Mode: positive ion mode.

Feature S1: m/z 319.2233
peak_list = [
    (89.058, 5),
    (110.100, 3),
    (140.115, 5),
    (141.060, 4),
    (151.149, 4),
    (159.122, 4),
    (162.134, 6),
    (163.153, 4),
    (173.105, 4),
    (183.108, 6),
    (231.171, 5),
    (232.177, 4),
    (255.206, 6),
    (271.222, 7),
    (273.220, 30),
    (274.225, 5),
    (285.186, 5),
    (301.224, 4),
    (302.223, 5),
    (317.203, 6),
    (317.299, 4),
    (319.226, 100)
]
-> Composition C20H31O3+; not identified further. A better scan would help confirm this. Elutes at 316 s.

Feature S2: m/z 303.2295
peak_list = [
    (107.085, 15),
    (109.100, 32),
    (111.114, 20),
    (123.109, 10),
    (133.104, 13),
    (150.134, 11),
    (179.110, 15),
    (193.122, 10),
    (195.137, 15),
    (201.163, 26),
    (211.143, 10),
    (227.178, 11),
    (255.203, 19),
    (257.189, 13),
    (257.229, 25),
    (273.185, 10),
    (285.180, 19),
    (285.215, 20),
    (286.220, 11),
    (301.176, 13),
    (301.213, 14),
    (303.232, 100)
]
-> Peaks explained: 201.163 C15H21+, 195.137 C12H19O2+, 109.100 C8H13+, 107.085 C8H11+. Tentative composition C20H31O2+. Elutes at 320 s.

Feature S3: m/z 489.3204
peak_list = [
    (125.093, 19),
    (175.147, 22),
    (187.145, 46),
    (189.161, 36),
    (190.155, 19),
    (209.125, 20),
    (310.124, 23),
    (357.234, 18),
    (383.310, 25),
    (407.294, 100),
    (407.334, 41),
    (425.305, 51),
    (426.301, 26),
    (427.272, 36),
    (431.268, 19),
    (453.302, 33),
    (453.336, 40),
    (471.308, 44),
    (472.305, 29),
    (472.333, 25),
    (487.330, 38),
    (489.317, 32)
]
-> Tentative composition C29H45O6+. Much of the strong signal is not assigned to this ion. Elutes at 316 s.

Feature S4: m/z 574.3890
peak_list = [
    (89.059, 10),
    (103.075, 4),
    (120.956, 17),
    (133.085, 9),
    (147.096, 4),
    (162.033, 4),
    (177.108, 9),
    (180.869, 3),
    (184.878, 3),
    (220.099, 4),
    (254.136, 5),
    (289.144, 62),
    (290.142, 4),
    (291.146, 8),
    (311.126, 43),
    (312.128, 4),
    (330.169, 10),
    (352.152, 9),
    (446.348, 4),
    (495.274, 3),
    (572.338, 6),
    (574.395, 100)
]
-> Tentative formulas, best first: C30H57NO7P+ 0.23. Low-mass fragments fit 89.059 C4H9O2+. Elutes at 324 s.

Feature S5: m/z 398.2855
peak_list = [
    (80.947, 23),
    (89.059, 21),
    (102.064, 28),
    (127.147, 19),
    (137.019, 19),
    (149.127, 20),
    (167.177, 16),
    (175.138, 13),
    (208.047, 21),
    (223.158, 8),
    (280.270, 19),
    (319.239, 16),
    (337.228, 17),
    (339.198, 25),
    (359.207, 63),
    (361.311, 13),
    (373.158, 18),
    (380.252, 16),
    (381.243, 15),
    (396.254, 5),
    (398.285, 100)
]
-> Composition C20H41NNaO5+; not identified further. Another ion of the same compound would help confirm this. Much of the strong signal is not assigned to this ion. Elutes at 320 s.

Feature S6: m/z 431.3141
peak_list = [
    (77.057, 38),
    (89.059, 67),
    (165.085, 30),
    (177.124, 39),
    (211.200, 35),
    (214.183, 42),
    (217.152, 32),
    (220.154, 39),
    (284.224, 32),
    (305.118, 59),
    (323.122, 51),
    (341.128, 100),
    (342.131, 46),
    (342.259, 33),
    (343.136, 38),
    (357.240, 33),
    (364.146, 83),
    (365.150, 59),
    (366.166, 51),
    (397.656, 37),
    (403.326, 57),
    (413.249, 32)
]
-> Tentative composition C27H43O4+. A better scan would help confirm this. Much of the strong signal is not assigned to this ion. Elutes at 324 s.

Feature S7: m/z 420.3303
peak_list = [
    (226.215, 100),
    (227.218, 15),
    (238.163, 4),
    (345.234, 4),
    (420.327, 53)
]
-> Tentatively CCCCCCCCCCCC(=O)NCCOCCOCCOCCOCCO or a related isomer (C22H45NO6, [M+H]+). A better scan would help confirm this. Elutes at 325 s.
Candidates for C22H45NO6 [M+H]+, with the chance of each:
  CCCCCCCCCCCC(=O)NCCOCCOCCOCCOCCO, p=67%
  other, p=33%

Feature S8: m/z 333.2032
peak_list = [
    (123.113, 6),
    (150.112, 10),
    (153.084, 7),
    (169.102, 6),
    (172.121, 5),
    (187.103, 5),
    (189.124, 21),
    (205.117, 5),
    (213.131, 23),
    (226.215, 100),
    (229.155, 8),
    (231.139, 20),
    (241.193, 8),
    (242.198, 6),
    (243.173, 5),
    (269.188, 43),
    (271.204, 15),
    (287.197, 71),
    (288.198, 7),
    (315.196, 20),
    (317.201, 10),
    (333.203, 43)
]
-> Composition C20H29O4+; not identified further. A better scan would help confirm this. Elutes at 322 s.

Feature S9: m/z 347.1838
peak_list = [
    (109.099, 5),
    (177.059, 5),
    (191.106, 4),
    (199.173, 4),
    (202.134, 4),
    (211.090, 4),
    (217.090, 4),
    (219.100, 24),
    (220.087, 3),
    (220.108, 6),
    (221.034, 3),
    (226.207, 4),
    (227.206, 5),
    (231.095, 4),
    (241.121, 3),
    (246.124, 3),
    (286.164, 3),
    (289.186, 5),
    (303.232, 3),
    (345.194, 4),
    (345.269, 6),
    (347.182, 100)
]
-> Composition C20H27O5+; not identified further. A better scan would help confirm this. Elutes at 310 s.

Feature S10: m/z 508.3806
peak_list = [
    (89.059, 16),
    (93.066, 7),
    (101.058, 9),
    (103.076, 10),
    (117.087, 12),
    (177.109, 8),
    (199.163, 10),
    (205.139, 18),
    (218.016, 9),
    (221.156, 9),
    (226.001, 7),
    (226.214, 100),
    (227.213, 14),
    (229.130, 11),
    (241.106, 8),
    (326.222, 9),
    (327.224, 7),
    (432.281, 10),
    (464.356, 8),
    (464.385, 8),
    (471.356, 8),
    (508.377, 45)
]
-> Low-mass fragments fit 89.059 C4H9O2+. Elutes at 327 s.

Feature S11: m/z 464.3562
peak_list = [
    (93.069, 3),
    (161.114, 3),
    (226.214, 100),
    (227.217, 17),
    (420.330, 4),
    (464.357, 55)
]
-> [M+H]+ of C24H49NO7; probably CCCCCCCCCCCC(=O)NCCOCCOCCOCCOCCOCCO or a near isomer. Elutes at 326 s.
Candidates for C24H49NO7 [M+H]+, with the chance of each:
  CCCCCCCCCCCC(=O)NCCOCCOCCOCCOCCOCCO, p=76%
  other, p=24%

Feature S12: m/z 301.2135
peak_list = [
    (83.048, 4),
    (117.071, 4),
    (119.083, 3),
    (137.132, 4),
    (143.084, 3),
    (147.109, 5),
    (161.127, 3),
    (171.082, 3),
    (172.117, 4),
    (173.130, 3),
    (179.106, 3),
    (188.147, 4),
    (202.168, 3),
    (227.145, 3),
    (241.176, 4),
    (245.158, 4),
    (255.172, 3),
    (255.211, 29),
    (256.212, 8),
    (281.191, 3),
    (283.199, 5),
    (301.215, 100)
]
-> Fragment formulas: 255.211 C19H27+, 117.071 C9H9+. Tentative composition C20H29O2+. Elutes at 315 s.

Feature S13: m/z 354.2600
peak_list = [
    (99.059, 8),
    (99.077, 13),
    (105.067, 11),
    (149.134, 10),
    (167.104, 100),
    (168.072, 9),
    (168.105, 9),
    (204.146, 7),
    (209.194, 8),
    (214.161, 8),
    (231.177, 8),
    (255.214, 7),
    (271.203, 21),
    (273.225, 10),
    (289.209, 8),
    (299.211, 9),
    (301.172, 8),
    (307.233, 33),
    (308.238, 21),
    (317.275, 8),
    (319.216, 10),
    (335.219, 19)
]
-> Tentative composition C20H36NO4+. A better scan would help confirm this. Much of the strong signal is not assigned to this ion. Elutes at 318 s.

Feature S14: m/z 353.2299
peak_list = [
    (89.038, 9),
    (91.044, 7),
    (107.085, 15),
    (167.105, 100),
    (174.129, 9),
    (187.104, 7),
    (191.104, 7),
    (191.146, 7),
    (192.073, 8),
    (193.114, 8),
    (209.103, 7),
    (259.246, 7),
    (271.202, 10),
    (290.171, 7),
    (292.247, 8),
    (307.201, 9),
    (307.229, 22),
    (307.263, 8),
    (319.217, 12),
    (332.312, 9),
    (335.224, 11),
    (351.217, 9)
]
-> Tentative composition C20H33O5+. Elutes at 318 s.

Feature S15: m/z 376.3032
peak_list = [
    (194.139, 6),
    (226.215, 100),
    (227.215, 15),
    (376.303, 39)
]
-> [M+H]+ of C20H41NO5; probably CCCCCCCCCCCC(=O)NCCOCCOCCOCCO or a near isomer. A better scan would help confirm this. Elutes at 325 s.
Candidates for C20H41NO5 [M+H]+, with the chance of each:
  CCCCCCCCCCCC(=O)NCCOCCOCCOCCO, p=71%
  other, p=29%

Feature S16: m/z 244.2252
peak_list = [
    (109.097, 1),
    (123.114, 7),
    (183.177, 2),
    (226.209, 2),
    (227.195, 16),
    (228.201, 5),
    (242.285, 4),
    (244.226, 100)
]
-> Composition C14H30NO2+; not identified further. A better scan would help confirm this. Elutes at 320 s.

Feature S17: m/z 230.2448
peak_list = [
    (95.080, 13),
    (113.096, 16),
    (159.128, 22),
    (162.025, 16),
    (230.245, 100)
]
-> Tentative composition C14H32NO+. A better scan would help confirm this. Elutes at 308 s.

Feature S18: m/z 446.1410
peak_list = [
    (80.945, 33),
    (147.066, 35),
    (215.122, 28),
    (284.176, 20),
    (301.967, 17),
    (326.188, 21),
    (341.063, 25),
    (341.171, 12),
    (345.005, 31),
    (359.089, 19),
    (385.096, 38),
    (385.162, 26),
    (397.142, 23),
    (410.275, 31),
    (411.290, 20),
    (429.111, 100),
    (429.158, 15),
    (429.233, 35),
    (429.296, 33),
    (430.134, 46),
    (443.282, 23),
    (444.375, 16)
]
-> Tentative composition C22H24NO9+. A better scan would help confirm this. Much of the strong signal is not assigned to this ion. Elutes at 306 s.

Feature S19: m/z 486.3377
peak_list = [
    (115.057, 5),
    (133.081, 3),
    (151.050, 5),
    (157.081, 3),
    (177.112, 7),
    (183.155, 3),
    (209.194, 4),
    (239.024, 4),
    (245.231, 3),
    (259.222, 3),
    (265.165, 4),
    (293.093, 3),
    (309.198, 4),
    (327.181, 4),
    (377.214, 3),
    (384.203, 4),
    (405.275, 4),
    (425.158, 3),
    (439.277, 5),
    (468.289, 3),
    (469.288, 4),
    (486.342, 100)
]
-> Composition C24H49NNaO7+; not identified further. Another ion of the same compound would help confirm this. Elutes at 321 s.

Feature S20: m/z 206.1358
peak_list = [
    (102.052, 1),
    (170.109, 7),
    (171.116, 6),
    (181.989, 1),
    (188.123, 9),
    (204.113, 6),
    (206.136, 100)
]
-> Composition C9H20NO4+; not identified further. A better scan would help confirm this. Elutes at 307 s.

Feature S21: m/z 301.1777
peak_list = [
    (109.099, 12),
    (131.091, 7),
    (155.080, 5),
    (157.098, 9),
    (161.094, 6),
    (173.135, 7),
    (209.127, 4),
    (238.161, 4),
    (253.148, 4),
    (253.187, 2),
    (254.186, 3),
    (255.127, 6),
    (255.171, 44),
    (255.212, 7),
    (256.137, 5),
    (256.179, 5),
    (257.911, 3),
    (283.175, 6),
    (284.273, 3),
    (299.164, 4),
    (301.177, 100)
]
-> Tentative composition C19H25O3+. A better scan would help confirm this. Elutes at 306 s.

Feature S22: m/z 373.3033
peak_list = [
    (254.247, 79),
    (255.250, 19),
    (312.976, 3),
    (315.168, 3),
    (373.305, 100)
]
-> Tentatively CCCCCCCCCCCCCC(=O)NCCN(CCO)CC(=O)O or a related isomer (C20H40N2O4, [M+H]+). A better scan would help confirm this. Elutes at 307 s.
Candidates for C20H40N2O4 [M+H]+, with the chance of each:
  CCCCCCCCCCCCCC(=O)NCCN(CCO)CC(=O)O, p=56%
  other, p=44%

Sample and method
Source: Homo sapiens
Mass spectrometer: maXis
Preparation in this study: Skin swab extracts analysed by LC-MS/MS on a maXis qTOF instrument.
Material: skin swab extract
Project: skin swabs
Keywords: skin swabs, lesions
